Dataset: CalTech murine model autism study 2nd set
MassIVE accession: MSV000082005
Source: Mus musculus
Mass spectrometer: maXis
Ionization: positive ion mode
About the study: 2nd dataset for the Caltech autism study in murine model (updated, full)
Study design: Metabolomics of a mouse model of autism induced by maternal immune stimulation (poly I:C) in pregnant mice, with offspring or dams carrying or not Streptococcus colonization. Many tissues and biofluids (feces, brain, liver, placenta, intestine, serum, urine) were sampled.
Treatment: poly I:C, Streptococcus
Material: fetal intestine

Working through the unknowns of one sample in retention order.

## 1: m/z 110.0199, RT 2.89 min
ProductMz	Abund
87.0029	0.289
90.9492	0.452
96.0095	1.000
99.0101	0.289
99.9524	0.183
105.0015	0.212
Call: Reads as magnesium adduct ion (MgC2H7O2Na+). This scan alone may not settle the call. Estimated probability 0.80.

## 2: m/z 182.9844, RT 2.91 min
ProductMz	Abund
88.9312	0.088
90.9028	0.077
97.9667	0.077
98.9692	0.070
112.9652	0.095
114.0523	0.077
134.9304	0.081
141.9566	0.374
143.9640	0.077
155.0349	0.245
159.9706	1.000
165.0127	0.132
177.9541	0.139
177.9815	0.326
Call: Likely inorganic or metal-containing ion. Estimated probability 0.65.

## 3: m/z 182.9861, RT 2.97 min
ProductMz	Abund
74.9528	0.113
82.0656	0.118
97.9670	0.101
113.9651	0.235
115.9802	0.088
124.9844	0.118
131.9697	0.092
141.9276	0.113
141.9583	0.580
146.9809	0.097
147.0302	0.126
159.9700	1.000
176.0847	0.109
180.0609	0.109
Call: Likely inorganic or metal-containing ion. Estimated probability 0.80.

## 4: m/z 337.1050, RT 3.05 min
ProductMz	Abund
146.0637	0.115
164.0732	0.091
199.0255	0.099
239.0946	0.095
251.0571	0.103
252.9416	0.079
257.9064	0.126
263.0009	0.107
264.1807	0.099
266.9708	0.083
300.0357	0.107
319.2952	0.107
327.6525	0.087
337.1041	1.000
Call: Composition C18H18NaO5+; not identified further. This ion alone may not settle the call.

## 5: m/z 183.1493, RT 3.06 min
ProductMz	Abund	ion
95.0494	0.022
101.9500	0.021
125.9726	0.020
141.9617	0.128
149.9885	0.021
156.1388	1.000	C9H18NO+ (loss of HCN)
158.1441	0.020
158.9737	0.021
159.9695	0.096
166.0376	0.025
172.0699	0.023
177.9764	0.037
183.1484	0.915	C10H19N2O+ (precursor)
Call: C10H19N2O+; most likely C10H18N2O as [M+H]+. No structure assigned. This scan alone may not settle the call. Estimated probability 0.91.

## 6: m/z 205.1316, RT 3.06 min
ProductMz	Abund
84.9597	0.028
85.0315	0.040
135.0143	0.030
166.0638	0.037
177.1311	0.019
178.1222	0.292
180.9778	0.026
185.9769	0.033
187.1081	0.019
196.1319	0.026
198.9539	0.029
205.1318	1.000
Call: Composition C10H18N2NaO+; not identified further. This ion alone may not settle the call.

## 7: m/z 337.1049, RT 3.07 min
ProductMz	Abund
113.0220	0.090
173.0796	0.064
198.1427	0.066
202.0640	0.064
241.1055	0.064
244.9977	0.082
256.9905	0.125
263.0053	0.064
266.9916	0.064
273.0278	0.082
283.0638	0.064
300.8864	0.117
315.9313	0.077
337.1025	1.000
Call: Composition C18H18NaO5+; not identified further. This ion alone may not settle the call.

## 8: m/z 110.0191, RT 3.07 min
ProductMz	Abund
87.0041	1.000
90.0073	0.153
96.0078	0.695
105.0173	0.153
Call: Reads as magnesium adduct ion (MgC2H7O2Na+). This scan alone may not settle the call. Estimated probability 0.80.

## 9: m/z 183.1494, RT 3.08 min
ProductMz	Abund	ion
113.9601	0.031
141.9586	0.038
156.1389	0.961	C9H18NO+ (loss of HCN)
157.1409	0.060
159.9704	0.162
183.1494	1.000	C10H19N2O+ (precursor)
Call: C10H19N2O+; most likely C10H18N2O as [M+H]+. No structure assigned. This scan alone may not settle the call. Estimated probability 0.91.

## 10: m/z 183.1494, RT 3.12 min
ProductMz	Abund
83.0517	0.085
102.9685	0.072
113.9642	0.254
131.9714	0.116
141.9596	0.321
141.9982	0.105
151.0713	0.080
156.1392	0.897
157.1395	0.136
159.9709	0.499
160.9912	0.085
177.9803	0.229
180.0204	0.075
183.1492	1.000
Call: Composition C10H19N2O+; not identified further. This scan alone may not settle the call.

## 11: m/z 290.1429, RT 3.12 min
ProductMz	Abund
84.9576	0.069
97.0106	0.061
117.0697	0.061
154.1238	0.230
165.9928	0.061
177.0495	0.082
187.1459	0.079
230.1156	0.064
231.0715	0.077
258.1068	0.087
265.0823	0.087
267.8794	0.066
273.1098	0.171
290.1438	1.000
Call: Fragments with one fitting formula: 117.0697 C9H9+.

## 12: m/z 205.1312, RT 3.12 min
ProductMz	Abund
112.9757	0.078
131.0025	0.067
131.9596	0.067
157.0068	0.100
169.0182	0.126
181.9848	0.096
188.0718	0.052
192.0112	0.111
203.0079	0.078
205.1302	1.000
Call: Tentative composition C10H18N2NaO+. This ion alone may not settle the call.

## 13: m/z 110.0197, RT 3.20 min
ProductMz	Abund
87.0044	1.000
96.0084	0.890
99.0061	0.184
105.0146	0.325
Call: Reads as magnesium adduct ion (MgC2H7O2Na+). This scan alone may not settle the call. Estimated probability 0.79.

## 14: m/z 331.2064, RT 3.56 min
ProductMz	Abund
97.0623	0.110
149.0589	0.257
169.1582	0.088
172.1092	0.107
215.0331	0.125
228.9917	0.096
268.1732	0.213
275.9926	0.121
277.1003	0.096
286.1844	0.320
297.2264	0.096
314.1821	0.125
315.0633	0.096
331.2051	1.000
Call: Tentative formulas, best first: C16H31N2O3S+ (score 0.14, explains 40%). Mass differences fit CH3NO to 286.1844.

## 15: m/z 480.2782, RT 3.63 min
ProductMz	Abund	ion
126.0217	0.471	C2H8NO3S+
171.1244	0.092
173.1327	0.102	C13H17+
212.1538	0.082
241.1931	0.084
288.1292	0.080
299.1378	0.133
300.1409	0.102
319.2351	0.184
337.2649	0.240
338.2618	0.084	C24H34O+•
462.2657	0.451	C26H40NO4S+ (loss of H2O)
463.2654	0.113
480.2764	1.000	C26H42NO5S+ (precursor)
Call: Tentative composition C26H42NO5S+. Possibly formed in the source. Estimated probability 0.76.

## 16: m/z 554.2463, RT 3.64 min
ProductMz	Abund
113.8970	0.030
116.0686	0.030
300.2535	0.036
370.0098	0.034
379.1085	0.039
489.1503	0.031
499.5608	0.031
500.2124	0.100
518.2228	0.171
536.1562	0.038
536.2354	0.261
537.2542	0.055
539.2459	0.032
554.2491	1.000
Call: Mass differences fit H2O to 536.2354, 2 H2O to 518.2228, 3 H2O to 500.2124.

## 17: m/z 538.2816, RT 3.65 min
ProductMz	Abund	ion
148.0040	0.575	C2H7NNaO3S+
149.0102	0.036
395.2550	0.041
413.2646	0.065	C24H38NaO4+
484.2527	0.057
485.2600	0.038
500.2136	0.033
502.2568	0.197
503.2715	0.097
518.2184	0.043
520.2712	0.251	C26H43NNaO6S+ (loss of H2O)
521.2648	0.039
536.2358	0.087
538.2802	1.000	C26H45NNaO7S+ (precursor)
Call: C26H45NNaO7S+; most likely C26H45NO7S as [M+Na]+. No structure assigned. Estimated probability 0.95.
Chance of each structure for C26H45NO7S [M+Na]+: taurohyocholic acid, CC(CCC(=O)NCCS(=O)(=O)O)C1CCC2C3C(O)C(O)C4CC(O)CCC4(C)C3CCC12C: 30%; CC(CCC(=O)NCCS(=O)(=O)O)C1CCC2C3C(O)CC4CC(O)CCC4(C)C3C(O)CC12C: 4%; CC(CCC(=O)NCCS(=O)(=O)O)C1CCC2C3CC(O)C4CC(O)CCC4(C)C3CC(O)C12C: 4%; not listed: 62%

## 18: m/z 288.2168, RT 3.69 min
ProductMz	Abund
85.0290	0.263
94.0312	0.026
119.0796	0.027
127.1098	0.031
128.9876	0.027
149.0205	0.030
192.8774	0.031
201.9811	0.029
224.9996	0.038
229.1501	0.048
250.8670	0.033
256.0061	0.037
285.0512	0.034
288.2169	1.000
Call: Composition C15H30NO4+; not identified further.

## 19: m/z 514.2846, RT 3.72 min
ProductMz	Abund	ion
126.0210	0.298	C2H8NO3S+
159.1163	0.155	C12H15+
317.2230	0.122
335.2385	0.228
336.2446	0.110
353.2479	0.144	C24H33O2+
371.2668	0.140
460.2500	0.177	C26H38NO4S+ (loss of 3 H2O)
478.2619	0.458	C26H40NO5S+ (loss of 2 H2O)
479.2755	0.193
480.2764	0.373
496.2722	1.000	C26H42NO6S+ (loss of H2O)
497.2696	0.210
514.2781	0.129	C26H44NO7S+ (precursor)
Call: C26H44NO7S+; most likely C26H43NO7S as [M+H]+. No structure assigned. Class: Steroids and steroid derivatives. Estimated probability 0.82.
Chance of each structure for C26H43NO7S [M+H]+: CC(CCC(=O)NCCS(=O)(=O)O)C1CCC2C3C(=O)C(O)C4CC(O)CCC4(C)C3CCC12C (in silico): 11%; 7-oxo-taurodeoxycholate, CC(CCC(=O)NCCS(=O)(=O)O)C1CCC2C3C(=O)CC4CC(O)CCC4(C)C3CC(O)C12C: 9%; not listed: 80%

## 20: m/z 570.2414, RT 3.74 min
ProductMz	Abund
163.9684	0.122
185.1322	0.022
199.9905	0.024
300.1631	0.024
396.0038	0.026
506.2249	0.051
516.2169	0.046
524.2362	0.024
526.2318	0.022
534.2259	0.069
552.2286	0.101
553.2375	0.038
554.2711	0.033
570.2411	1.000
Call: Mass differences fit H2O to 552.2286, CH2O2 to 524.2362, CH2O2 + H2O to 506.2249.

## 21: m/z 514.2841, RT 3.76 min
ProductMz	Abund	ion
126.0235	0.230
157.0998	0.102
197.1359	0.166	C12H21S+
201.1599	0.118
208.0647	0.131	C7H14NO4S+
213.1712	0.099
311.8996	0.115
335.2341	0.233
337.2555	0.147	C21H37OS+
353.2497	0.241	C21H37O2S+
478.2607	0.821	C26H40NO5S+ (loss of 2 H2O)
479.2634	0.139
496.2712	1.000	C26H42NO6S+ (loss of H2O)
497.2733	0.128
Call: C26H44NO7S+; most likely C26H43NO7S as [M+H]+. No structure assigned. Estimated probability 0.71.
Chance of each structure for C26H43NO7S [M+H]+: 7-oxo-taurodeoxycholate, CC(CCC(=O)NCCS(=O)(=O)O)C1CCC2C3C(=O)CC4CC(O)CCC4(C)C3CC(O)C12C: 19%; not listed: 81%

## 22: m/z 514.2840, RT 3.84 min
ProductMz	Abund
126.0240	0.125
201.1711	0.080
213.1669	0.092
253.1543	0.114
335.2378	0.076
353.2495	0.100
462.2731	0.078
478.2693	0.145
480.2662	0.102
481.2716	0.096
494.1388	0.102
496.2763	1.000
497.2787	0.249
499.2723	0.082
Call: Tentative composition C26H44NO7S+.

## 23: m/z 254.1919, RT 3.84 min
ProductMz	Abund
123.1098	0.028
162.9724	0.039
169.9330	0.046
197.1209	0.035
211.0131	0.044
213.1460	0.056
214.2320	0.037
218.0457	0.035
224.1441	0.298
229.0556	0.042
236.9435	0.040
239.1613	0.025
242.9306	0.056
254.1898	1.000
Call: Tentative composition C18H24N+. This scan alone may not settle the call.

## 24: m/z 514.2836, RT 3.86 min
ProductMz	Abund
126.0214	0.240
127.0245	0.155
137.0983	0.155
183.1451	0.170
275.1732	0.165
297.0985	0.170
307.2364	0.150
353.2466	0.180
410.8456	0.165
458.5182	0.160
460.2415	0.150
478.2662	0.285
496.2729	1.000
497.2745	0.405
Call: Tentative composition C26H44NO7S+.

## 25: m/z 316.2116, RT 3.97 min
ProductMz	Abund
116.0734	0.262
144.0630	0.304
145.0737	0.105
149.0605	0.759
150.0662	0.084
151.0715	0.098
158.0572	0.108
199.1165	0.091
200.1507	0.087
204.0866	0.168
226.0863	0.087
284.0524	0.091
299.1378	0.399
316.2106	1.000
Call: Tentative composition C16H30NO5+. This scan alone may not settle the call.

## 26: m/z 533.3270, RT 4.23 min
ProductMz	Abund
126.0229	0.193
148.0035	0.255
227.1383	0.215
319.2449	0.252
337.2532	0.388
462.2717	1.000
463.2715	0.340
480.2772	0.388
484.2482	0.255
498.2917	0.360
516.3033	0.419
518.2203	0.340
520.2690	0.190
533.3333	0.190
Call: Composition C26H49N2O7S+; not identified further.

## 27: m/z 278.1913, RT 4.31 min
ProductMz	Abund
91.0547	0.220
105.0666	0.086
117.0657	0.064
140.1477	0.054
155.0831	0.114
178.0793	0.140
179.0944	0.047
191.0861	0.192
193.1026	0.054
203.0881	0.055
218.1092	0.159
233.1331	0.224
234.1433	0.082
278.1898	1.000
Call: Composition C20H24N+; not identified further.

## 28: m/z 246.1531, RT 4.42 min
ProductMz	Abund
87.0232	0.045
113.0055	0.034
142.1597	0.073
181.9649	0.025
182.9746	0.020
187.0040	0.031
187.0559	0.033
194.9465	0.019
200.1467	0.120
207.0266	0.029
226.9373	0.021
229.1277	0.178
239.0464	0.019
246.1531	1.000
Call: Tentative composition C12H24NO2S+. This scan alone may not settle the call.

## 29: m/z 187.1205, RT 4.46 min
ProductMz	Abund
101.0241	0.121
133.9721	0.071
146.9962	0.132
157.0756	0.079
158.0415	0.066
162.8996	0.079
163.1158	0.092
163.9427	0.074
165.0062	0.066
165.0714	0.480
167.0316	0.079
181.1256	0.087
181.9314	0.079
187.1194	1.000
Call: Composition C10H16N2Na+; not identified further. This ion alone may not settle the call.
